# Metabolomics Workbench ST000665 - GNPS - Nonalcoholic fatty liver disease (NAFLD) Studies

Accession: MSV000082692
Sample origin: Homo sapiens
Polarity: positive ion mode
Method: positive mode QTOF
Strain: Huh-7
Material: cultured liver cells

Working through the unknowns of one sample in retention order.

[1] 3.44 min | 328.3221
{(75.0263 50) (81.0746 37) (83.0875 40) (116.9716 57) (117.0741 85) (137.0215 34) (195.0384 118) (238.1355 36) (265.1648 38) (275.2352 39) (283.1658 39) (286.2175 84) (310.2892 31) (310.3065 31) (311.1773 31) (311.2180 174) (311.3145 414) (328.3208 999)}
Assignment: Ion formula probably C20H42NO2+.

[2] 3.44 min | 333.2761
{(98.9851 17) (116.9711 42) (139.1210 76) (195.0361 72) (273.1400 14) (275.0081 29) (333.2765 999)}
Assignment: Ion formula probably C20H38NaO2+. Another ion of the same compound would help confirm this.

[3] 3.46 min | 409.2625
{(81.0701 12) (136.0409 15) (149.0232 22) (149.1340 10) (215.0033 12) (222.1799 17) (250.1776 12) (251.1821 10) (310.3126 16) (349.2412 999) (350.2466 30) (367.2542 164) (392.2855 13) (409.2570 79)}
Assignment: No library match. No confident formula. Neutral losses: C2H2O to 367.2542, C2H4O2 to 349.2412.

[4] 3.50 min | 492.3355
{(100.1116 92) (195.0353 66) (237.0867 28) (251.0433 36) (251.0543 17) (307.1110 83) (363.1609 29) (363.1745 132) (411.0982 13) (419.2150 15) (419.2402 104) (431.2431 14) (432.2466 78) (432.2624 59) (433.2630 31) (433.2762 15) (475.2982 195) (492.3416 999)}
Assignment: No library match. No confident formula. Neutral losses: C3H9N to 433.2630. Fragments with one fitting formula: 100.1116 C6H14N+.

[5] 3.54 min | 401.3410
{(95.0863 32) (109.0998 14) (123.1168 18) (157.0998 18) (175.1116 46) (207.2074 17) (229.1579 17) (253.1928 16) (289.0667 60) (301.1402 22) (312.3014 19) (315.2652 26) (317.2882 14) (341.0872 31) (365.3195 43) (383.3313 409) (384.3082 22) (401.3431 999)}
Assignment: Ion C27H45O2+, likely [M+H]+ of C27H44O2; structure open. Likely class: Steroids and steroid derivatives. This scan alone may not settle the call.
Chance of each structure for C27H44O2 [M+H]+: alfacalcidol, C=C1C(=CC=C2CCCC3(C)C2CCC3C(C)CCCC(C)C)CC(O)CC1O 0.23; cholesta-5,7-dien-3beta,25-diol, CC(CCCC(C)(C)O)C1CCC2C3=CC=C4CC(O)CCC4(C)C3CCC21C 0.05; 7-Dehydrocholesterol 5,6-oxide, CC(C)CCCC(C)C1CCC2C3=CC4OC45CC(O)CCC5(C)C3CCC21C 0.04; something else 0.68
Peak formulas, by exact mass: 95.0863: C7H11+; 123.1168: C9H15+; 175.1116: C12H15O+; 229.1579: C16H21O+; 365.3195: C27H41+; 383.3313: C27H43O+; 401.3431: precursor

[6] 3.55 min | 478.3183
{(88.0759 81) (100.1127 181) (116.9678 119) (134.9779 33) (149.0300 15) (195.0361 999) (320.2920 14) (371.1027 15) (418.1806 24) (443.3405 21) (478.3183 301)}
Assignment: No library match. No confident formula. Fragments with one fitting formula: 100.1127 C6H14N+, 88.0759 C4H10NO+.

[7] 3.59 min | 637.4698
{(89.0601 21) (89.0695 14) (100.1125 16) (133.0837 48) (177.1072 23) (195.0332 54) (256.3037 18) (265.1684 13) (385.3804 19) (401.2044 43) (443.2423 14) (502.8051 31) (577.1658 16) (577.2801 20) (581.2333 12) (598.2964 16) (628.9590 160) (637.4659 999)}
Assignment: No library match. No confident formula. Fragments with one fitting formula: 100.1125 C6H14N+, 89.0601 C4H9O2+.

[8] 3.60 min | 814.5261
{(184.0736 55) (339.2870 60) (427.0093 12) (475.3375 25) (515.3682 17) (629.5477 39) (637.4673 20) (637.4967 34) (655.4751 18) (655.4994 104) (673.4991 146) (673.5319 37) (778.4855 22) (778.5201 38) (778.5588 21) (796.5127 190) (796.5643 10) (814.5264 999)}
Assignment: Ion formula probably C43H77NO11P+.
Peak formulas, by exact mass: 184.0736: C5H15NO4P+; 475.3375: C29H48O3P+; 515.3682: C32H52O3P+; 637.4673: C37H65O8+; 637.4967: C38H70O5P+; 673.5319: C42H74O4P+; 796.5127: C43H75NO10P+; 814.5264: precursor

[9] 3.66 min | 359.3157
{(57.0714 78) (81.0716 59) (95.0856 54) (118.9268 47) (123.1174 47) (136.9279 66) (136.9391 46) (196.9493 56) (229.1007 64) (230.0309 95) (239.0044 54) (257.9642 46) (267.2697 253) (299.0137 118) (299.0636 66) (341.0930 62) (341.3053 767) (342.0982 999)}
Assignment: Ion formula C21H43O4+; adduct and structure open.

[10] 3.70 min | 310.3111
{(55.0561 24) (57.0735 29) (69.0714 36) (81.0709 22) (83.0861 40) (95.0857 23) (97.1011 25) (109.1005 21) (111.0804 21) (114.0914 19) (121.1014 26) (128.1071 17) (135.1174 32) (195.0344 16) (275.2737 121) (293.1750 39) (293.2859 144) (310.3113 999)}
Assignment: Tentatively the lipid FA 20:1 amide (C20H39NO, [M+H]+).
Peak formulas, by exact mass: 81.0709: C6H9+; 83.0861: C6H11+; 95.0857: C7H11+; 97.1011: C7H13+; 109.1005: C8H13+; 111.0804: C7H11O+; 114.0914: C6H12NO+; 121.1014: C9H13+; 128.1071: C7H14NO+; 135.1174: C10H15+; 275.2737: C20H35+; 293.2859: C20H37O+; 310.3113: precursor

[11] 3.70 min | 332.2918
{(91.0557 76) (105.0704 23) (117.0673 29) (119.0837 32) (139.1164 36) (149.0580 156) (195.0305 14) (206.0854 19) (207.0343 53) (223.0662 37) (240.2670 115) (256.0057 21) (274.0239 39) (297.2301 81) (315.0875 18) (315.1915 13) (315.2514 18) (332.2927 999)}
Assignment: Ion formula C20H39NNaO+; adduct and structure open. Another ion of the same compound would help confirm this.

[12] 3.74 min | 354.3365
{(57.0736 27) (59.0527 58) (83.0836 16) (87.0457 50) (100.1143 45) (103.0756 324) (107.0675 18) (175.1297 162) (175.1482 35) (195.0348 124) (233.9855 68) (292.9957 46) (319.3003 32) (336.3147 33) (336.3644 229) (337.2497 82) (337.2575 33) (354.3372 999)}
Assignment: Ion formula probably C22H44NO2+. This spectrum alone may not be enough to confirm it.

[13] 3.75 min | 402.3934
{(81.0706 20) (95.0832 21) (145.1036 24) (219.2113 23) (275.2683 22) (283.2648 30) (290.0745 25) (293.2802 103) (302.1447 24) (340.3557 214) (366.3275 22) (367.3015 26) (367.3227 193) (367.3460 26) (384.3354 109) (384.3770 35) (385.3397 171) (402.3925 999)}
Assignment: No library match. No confident formula. Fragments with one fitting formula: 81.0706 C6H9+.

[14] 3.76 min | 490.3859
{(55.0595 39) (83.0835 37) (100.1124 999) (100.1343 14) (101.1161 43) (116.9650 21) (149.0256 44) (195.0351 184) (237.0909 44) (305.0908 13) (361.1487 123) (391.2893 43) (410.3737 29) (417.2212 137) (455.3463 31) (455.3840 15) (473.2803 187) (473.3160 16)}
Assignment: Ion formula probably C30H52NO4+. This scan alone may not settle the call.
Peak formulas, by exact mass: 100.1124: C6H14N+

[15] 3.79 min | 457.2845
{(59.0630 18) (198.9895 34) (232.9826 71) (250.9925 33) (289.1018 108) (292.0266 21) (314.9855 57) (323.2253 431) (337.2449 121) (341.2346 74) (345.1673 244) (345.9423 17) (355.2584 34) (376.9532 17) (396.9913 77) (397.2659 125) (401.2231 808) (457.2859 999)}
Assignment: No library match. No confident formula. Neutral losses: C4H8 to 401.2231, C2H4O2 to 397.2659.
